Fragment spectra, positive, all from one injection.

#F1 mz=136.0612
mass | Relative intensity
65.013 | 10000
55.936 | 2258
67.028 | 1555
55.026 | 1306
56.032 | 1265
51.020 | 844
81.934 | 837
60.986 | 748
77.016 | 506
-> Ion formula C5H6N5+; adduct and structure open. Class: Imidazopyrimidines. This scan alone may not settle the call. (p = 0.98). Elutes at 29 s.

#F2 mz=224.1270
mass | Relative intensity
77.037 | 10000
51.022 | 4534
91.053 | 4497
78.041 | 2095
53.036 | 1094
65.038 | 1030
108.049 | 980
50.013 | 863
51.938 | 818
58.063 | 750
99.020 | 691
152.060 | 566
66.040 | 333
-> Ion formula C12H18NO3+; adduct and structure open. This scan alone may not settle the call. (p = 0.98). Elutes at 10 s.

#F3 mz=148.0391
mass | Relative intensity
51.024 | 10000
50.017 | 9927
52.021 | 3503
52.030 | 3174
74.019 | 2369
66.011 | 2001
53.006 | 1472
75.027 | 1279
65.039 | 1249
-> Ion formula C8H6NO2+; adduct and structure open. This scan alone may not settle the call. Much of the strong signal is not assigned to this ion. Elutes at 43 s.

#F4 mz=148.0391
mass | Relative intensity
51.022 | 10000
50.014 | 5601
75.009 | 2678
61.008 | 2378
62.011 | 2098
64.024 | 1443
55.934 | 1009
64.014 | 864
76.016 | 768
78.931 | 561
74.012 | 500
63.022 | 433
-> Main product ions: 63.022 C5H3+, 51.022 C4H3+. Ion C8H6NO2+, likely [M+H]+ of C8H5NO2; structure open. (p = 0.80). Elutes at 42 s.

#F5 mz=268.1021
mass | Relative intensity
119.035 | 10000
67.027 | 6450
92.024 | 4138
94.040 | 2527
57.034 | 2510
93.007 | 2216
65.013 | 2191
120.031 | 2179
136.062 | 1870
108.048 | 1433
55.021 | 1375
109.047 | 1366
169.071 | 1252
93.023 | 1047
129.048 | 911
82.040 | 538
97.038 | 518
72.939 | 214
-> [M+H]+ of C10H13N5O4, probably Adenosine, Nc1ncnc2c1ncn2C1OC(CO)C(O)C1O. Class: Purine nucleosides. (p = 0.76). Elutes at 29 s.
Ranked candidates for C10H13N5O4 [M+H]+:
- Adenosine, Nc1ncnc2c1ncn2C1OC(CO)C(O)C1O (76%)
- other (24%)

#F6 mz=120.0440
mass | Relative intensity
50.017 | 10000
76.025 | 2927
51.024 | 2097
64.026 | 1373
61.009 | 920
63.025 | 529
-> Ion formula C7H6NO+; adduct and structure open. This scan alone may not settle the call. Much of the strong signal is not assigned to this ion. Elutes at 43 s.

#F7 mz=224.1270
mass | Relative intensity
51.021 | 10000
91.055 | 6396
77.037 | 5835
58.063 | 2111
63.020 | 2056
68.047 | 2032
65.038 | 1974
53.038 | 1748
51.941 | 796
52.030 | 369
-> Ion formula C12H18NO3+; adduct and structure open. This scan alone may not settle the call. (p = 0.98). Elutes at 5 s.

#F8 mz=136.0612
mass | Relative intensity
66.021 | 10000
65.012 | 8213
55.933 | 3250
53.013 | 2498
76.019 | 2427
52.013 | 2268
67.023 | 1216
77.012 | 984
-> Ion formula C5H6N5+; adduct and structure open. This scan alone may not settle the call. (p = 0.98). Elutes at 28 s.

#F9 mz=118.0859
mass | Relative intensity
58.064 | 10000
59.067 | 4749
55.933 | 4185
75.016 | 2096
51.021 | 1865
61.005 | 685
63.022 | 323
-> Best ion formula, uncertain: C5H12NO2+. Much of the strong signal is not assigned to this ion. Elutes at 34 s.

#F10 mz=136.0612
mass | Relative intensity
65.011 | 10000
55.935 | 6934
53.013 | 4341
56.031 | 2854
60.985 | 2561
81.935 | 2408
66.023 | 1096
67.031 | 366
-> Ion formula C5H6N5+; adduct and structure open. This scan alone may not settle the call. Much of the strong signal is not assigned to this ion. Elutes at 22 s.

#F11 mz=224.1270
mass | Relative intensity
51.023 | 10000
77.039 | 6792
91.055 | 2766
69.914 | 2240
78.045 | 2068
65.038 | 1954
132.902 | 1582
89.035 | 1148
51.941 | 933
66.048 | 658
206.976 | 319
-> Ion formula C12H18NO3+; adduct and structure open. This scan alone may not settle the call. (p = 0.97). Elutes at 3 s.

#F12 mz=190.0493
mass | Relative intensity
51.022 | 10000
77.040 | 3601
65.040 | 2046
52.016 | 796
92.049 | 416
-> Assigned ions: 92.049 C6H6N+, 77.040 C6H5+, 65.040 C5H5+, 51.022 C4H3+. Best ion formula, uncertain: C10H8NO3+. (p = 0.62). Elutes at 42 s.

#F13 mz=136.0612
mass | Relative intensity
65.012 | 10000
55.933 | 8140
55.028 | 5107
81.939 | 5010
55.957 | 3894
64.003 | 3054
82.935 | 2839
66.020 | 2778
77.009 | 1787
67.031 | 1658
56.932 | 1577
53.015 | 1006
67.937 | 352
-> Ion formula C5H6N5+; adduct and structure open. This scan alone may not settle the call. Much of the strong signal is not assigned to this ion. Elutes at 31 s.

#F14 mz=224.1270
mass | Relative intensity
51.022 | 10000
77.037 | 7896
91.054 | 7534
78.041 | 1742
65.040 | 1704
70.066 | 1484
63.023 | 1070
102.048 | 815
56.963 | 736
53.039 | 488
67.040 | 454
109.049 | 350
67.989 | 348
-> Ion formula C12H18NO3+; adduct and structure open. This scan alone may not settle the call. (p = 0.98). Elutes at 33 s.

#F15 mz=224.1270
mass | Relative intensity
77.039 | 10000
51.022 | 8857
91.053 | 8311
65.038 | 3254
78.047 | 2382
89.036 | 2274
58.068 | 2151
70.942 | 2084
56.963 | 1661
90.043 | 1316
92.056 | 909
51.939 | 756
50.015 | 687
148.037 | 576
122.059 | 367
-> Ion formula C12H18NO3+; adduct and structure open. This scan alone may not settle the call. (p = 0.98). Elutes at 36 s.

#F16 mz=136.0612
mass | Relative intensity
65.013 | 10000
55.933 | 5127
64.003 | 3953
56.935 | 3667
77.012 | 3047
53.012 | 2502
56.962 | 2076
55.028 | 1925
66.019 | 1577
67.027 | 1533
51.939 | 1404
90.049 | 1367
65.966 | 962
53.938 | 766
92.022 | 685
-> Ion formula C5H6N5+; adduct and structure open. This scan alone may not settle the call. Much of the strong signal is not assigned to this ion. Elutes at 21 s.

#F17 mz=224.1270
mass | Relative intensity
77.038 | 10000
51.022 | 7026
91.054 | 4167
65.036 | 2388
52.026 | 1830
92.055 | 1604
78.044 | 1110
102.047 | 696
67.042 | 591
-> Ion formula C12H18NO3+; adduct and structure open. This scan alone may not settle the call. (p = 0.97). Elutes at 14 s.

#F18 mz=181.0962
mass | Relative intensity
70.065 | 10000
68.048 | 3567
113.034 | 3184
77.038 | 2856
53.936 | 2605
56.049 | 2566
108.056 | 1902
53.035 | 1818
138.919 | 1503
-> Ion formula C9H13N2O2+; adduct and structure open. This scan alone may not settle the call. (p = 0.98). Elutes at 35 s.

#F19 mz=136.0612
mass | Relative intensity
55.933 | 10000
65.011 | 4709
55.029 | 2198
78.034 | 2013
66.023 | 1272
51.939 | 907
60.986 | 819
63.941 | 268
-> Best ion formula, uncertain: C5H6N5+. Much of the strong signal is not assigned to this ion. Elutes at 24 s.

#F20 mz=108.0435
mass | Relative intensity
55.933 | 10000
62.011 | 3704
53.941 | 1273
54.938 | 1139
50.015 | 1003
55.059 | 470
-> Ion formula C6H6NO+; adduct and structure open. This scan alone may not settle the call. Much of the strong signal is not assigned to this ion. Elutes at 24 s.

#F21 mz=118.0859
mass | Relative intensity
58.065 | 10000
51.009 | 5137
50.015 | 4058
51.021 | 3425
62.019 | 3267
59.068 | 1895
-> Ion formula C5H12NO2+; adduct and structure open. This scan alone may not settle the call. (p = 0.97). Elutes at 29 s.

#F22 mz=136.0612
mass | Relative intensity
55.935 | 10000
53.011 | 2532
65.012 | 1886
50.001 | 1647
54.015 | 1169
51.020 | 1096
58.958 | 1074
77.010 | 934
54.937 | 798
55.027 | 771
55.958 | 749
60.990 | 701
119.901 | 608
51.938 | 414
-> Ion formula C5H6N5+; adduct and structure open. This scan alone may not settle the call. Much of the strong signal is not assigned to this ion. Elutes at 27 s.

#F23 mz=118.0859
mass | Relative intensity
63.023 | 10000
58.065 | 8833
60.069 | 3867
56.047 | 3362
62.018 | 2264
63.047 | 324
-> Best ion formula, uncertain: C5H12NO2+. Elutes at 37 s.

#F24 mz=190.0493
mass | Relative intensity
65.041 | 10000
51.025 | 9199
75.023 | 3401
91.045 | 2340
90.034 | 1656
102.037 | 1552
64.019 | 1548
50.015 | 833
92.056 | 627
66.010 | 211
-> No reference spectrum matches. No confident formula. Low-mass fragments fit 90.034 C6H4N+, 64.019 C4H2N+. Elutes at 44 s.

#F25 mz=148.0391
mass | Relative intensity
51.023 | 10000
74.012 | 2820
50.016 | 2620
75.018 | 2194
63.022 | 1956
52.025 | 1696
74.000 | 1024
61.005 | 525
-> Ion formula C8H6NO2+; adduct and structure open. This scan alone may not settle the call. (p = 0.96). Elutes at 42 s.

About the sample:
Source: Antarctic bacteria
Mass spectrometer: Agilent QTOF
Study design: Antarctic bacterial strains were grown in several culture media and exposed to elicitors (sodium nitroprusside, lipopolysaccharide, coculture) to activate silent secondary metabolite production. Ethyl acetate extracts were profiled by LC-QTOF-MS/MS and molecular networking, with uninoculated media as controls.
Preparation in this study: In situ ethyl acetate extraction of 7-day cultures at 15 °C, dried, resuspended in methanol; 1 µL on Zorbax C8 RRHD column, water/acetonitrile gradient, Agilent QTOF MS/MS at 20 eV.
Medium: ISP4
Study: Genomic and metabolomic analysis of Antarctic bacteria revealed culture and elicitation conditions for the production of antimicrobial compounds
